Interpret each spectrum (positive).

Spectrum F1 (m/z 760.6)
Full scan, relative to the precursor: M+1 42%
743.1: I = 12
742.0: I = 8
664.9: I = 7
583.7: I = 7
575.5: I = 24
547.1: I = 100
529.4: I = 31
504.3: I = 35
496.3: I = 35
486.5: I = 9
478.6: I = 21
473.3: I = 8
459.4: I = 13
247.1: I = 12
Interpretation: Tentative composition C42H83NO8P+. This scan alone may not settle the call. Elutes at 3132 s. Energy setting: 35.

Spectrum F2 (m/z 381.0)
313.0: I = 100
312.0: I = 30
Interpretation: Reads as inorganic or metal-containing ion. This scan alone may not settle the call. (p = 0.78). Elutes at 3235 s. Energy setting: 35.

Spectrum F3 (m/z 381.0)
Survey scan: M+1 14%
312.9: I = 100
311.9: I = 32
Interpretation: Reads as inorganic or metal-containing ion. This scan alone may not settle the call. (p = 0.78). Elutes at 3240 s. Energy setting: 35.

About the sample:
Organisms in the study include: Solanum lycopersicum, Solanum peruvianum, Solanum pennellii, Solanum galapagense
Acquired on: LTQ-FT (Thermo Fisher Scientific)
Run details: organism: Solanum lycopersicum; tissue: fruit; cultivar: Micro-Tom
Study: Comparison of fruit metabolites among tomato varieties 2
